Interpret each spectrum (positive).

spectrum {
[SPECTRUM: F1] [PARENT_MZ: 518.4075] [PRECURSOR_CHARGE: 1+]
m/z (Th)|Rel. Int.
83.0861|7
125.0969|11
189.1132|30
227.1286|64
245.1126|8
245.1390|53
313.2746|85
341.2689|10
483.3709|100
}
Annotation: Tentative composition C28H56NO7+. Retention time: 12.5 min. CE 25.

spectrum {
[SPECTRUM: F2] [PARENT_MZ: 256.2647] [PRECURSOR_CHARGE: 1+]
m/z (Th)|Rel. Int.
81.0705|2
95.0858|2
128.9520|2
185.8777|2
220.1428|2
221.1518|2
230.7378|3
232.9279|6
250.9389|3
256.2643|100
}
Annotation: Tentative composition C16H34NO+. This spectrum alone may not be enough to confirm it. Retention time: 12.4 min. CE 25.

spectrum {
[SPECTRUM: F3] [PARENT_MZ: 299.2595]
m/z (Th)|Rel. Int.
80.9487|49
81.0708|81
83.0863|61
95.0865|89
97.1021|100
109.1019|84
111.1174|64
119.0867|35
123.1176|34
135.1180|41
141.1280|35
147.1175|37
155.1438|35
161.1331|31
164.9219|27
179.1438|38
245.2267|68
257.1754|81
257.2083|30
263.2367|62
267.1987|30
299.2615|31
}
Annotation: Ion C18H35O3+, likely [M+H]+ of C18H34O3; structure open. The spectrum may be mixed. Retention time: 12.4 min. CE 25.
Peaks:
- 81.0708 C6H9+
- 83.0863 C6H11+
- 95.0865 C7H11+
- 97.1021 C7H13+
- 109.1019 C8H13+ loss of C10H22O3
- 111.1174 C8H15+ loss of C10H20O3
- 119.0867 C9H11+ loss of C9H24O3
- 123.1176 C9H15+ loss of C9H20O3
- 135.1180 C10H15+ loss of C8H20O3
- 141.1280 C9H17O+ loss of C9H18O2
- 147.1175 C11H15+ loss of C7H20O3
- 155.1438 C10H19O+ loss of C8H16O2
- 161.1331 C12H17+ loss of C6H18O3
- 299.2615 C18H35O3+ (precursor)
Possible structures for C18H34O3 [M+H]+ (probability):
- 11% FA 18:1+1O, CCCCCCCCC1OC1CCCCCCCC(=O)O
- 5% 10-Oxooctadecanoic acid, CCCCCCCCC(=O)CCCCCCCCC(=O)O
- 4% 12-Oxooctadecanoic acid, CCCCCCC(=O)CCCCCCCCCCC(=O)O
- 80% something else

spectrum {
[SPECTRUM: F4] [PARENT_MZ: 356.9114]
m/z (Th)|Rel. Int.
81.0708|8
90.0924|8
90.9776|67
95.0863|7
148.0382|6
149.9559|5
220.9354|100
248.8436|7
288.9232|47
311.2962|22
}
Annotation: Low-mass fragments fit 95.0863 C7H11+, 90.0924 C4H12NO+, 81.0708 C6H9+. Retention time: 12.1 min. CE 25.

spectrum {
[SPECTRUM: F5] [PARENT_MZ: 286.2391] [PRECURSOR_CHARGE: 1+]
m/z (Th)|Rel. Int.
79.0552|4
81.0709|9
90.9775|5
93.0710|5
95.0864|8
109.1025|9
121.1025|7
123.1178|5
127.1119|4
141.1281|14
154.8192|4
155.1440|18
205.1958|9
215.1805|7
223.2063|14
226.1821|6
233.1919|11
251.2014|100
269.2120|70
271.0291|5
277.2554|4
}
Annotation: Ion C16H32NO3+, likely [M+NH4]+ of C16H28O3; structure open. Retention time: 12.1 min. CE 25.

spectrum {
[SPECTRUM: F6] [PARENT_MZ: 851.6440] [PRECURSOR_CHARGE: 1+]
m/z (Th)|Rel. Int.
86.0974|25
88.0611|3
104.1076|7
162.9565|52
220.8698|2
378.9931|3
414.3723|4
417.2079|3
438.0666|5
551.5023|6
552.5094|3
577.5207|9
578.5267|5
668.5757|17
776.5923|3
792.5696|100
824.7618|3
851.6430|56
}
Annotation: Ion formula C47H93KN2O6P+; adduct and structure open. Another ion of the same compound would help confirm this. Retention time: 12.4 min. CE 25.

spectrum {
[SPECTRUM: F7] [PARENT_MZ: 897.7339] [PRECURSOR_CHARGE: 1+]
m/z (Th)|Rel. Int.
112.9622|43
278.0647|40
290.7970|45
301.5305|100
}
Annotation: Ion formula C55H102KO6+; adduct and structure open. Another ion of the same compound would help confirm this. Much of the strong signal is not assigned to this ion. Retention time: 12.2 min. CE 25.

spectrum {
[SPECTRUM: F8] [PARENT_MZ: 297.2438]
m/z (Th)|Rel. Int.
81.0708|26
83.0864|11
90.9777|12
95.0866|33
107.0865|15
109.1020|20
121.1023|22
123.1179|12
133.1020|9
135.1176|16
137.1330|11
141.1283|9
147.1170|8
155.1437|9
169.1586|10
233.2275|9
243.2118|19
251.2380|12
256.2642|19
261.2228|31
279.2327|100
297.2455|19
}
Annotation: Ion formula C18H33O3+; adduct and structure open. Retention time: 12.1 min. CE 25.
Peaks:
- 81.0708 C6H9+
- 83.0864 C6H11+
- 95.0866 C7H11+
- 107.0865 C8H11+ loss of C10H22O3
- 109.1020 C8H13+ loss of C10H20O3
- 121.1023 C9H13+ loss of C9H20O3
- 123.1179 C9H15+ loss of C9H18O3
- 133.1020 C10H13+ loss of C8H20O3
- 135.1176 C10H15+ loss of C8H18O3
- 137.1330 C10H17+ loss of C8H16O3
- 141.1283 C9H17O+ loss of C9H16O2
- 155.1437 C10H19O+ loss of C8H14O2
- 233.2275 C17H29+ loss of CH2O2 + H2O
- 261.2228 C18H29O+ loss of 2 H2O
- 297.2455 C18H33O3+ (precursor)

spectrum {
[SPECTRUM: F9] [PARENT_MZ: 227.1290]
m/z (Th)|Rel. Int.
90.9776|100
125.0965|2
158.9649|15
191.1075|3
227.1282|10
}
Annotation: Tentative composition C12H19O4+. Much of the strong signal is not assigned to this ion. The spectrum may be mixed. Retention time: 12.2 min. CE 25.

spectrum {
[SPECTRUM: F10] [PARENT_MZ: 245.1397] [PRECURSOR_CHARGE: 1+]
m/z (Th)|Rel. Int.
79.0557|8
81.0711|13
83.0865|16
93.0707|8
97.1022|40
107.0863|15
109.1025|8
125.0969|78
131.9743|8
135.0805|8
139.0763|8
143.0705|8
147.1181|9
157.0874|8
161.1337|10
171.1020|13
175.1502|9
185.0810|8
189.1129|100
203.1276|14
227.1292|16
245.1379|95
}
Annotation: Losses from the precursor: H2O to 227.1292, C6H10O5 to 83.0865. Low-mass fragments fit 157.0874 C8H13O3+, 125.0969 C8H13O+, 109.1025 C8H13+, 107.0863 C8H11+, 97.1022 C7H13+, 93.0707 C7H9+, 83.0865 C6H11+, 81.0711 C6H9+. Retention time: 12.1 min. CE 25.

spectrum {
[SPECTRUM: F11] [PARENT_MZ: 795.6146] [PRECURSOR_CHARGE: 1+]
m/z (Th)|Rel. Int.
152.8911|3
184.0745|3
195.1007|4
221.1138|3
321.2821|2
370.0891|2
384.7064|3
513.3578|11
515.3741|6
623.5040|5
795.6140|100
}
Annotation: Tentative composition C48H84NaO7+. Retention time: 12.5 min. CE 25.
Peaks:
- 184.0745 C9H12O4+•
- 195.1007 C9H16NaO3+
- 321.2821 C21H37O2+
- 513.3578 C30H50NaO5+
- 515.3741 C30H52NaO5+
- 795.6140 C48H84NaO7+ (precursor)

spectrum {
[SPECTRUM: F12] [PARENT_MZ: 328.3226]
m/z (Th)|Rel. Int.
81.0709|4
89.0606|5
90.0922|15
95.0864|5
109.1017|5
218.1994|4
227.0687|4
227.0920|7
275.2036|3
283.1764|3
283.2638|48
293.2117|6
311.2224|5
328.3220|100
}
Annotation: Tentative composition C20H42NO2+. This spectrum alone may not be enough to confirm it. Retention time: 12.3 min. CE 25.

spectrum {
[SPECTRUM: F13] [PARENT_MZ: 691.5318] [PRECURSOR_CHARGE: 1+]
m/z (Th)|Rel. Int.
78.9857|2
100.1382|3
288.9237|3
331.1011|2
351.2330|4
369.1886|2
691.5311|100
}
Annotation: Ion formula C43H72NaO5+; adduct and structure open. Another ion of the same compound would help confirm this. Retention time: 12.1 min. CE 25.

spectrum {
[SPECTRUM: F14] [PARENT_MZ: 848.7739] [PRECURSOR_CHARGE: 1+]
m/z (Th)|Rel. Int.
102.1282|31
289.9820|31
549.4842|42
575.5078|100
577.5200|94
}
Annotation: Ion formula C53H102NO6+; adduct and structure open. Retention time: 12.3 min. CE 25.

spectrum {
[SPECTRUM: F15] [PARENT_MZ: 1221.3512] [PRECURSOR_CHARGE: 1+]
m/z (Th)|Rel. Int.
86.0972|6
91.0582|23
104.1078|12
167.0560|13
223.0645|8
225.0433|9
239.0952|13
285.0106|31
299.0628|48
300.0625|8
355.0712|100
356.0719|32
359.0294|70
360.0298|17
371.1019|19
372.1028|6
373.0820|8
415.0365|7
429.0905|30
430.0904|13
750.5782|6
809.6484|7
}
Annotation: Likely siloxane background ion. Retention time: 12.5 min. CE 25.

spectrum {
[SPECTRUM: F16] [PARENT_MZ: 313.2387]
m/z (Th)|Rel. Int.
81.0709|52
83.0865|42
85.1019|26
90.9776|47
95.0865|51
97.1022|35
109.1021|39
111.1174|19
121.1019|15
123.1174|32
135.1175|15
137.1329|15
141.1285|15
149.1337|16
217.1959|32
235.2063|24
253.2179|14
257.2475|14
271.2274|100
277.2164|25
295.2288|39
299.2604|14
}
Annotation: Ion formula C18H33O4+; adduct and structure open. The spectrum may be mixed. Retention time: 12.2 min. CE 25.
Peaks:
- 81.0709 C6H9+
- 83.0865 C6H11+
- 85.1019 C6H13+
- 95.0865 C7H11+
- 97.1022 C7H13+
- 109.1021 C8H13+
- 111.1174 C8H15+
- 121.1019 C9H13+ loss of C9H20O4
- 123.1174 C9H15+ loss of C9H18O4
- 135.1175 C10H15+ loss of C8H18O4
- 137.1329 C10H17+ loss of C8H16O4
- 141.1285 C9H17O+ loss of C9H16O3
- 149.1337 C11H17+ loss of C7H16O4
- 253.2179 C16H29O2+ loss of C2H4O2
- 295.2288 C18H31O3+ loss of H2O

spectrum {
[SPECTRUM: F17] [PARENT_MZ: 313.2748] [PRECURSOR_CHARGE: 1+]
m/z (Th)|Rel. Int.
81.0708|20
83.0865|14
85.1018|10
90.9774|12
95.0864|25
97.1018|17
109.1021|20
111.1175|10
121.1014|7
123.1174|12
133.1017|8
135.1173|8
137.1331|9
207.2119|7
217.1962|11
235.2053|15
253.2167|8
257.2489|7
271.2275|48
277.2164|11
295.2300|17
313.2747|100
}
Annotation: Ion formula C19H37O3+; adduct and structure open. May be an in-source fragment. Retention time: 12.5 min. CE 25.
Peaks:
- 81.0708 C6H9+
- 83.0865 C6H11+
- 85.1018 C6H13+
- 95.0864 C7H11+
- 97.1018 C7H13+
- 109.1021 C8H13+
- 111.1175 C8H15+
- 121.1014 C9H13+ loss of C10H24O3
- 123.1174 C9H15+ loss of C10H22O3
- 133.1017 C10H13+ loss of C9H24O3
- 135.1173 C10H15+ loss of C9H22O3
- 137.1331 C10H17+ loss of C9H20O3
- 207.2119 C15H27+ loss of C4H10O3
- 217.1962 C16H25+ loss of C3H12O3
- 257.2489 C16H33O2+ loss of C3H4O
- 313.2747 C19H37O3+ (precursor)

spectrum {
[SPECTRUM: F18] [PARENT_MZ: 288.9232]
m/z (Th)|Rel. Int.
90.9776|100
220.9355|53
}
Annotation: Likely inorganic or metal-containing ion. Retention time: 12.2 min. CE 25.

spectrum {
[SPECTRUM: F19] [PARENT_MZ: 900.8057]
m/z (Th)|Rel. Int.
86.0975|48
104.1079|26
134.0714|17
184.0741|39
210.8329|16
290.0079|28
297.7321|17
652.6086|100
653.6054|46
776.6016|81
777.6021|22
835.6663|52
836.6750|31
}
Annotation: Low-mass fragments fit 104.1079 C5H14NO+, 86.0975 C5H12N+. Possible markers: 104.1079 (choline). Retention time: 12.4 min. CE 25.

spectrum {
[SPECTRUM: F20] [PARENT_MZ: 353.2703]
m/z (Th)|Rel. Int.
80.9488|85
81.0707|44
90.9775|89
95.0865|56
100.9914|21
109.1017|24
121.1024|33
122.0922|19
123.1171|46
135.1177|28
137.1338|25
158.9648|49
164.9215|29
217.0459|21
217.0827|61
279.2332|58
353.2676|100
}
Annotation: Low-mass fragments fit 137.1338 C10H17+, 135.1177 C10H15+, 121.1024 C9H13+, 109.1017 C8H13+, 95.0865 C7H11+, 81.0707 C6H9+. Retention time: 12.1 min. CE 25.

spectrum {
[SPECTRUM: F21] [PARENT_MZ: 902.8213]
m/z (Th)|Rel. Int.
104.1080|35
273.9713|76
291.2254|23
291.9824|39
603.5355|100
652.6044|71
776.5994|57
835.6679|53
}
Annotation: Ion formula C57H108NO6+; adduct and structure open. Much of the strong signal is not assigned to this ion. Retention time: 12.4 min. CE 25.

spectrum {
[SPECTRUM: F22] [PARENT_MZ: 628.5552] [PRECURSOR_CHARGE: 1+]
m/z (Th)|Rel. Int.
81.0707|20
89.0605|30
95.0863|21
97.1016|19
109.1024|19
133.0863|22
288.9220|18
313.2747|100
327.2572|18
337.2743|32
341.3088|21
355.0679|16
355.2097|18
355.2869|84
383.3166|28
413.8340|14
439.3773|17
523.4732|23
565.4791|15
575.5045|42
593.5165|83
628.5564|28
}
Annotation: Tentative composition C37H74NO6+. Retention time: 12.3 min. CE 25.

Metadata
Species: Mus musculus
Mass spectrometer: Thermo Q Exactive Plus Orbitrap
Method: positive mode, reversed phase C18
Time: 16 weeks
Material: liver
Treatment: normal diet
Genotype: wild type
Sample: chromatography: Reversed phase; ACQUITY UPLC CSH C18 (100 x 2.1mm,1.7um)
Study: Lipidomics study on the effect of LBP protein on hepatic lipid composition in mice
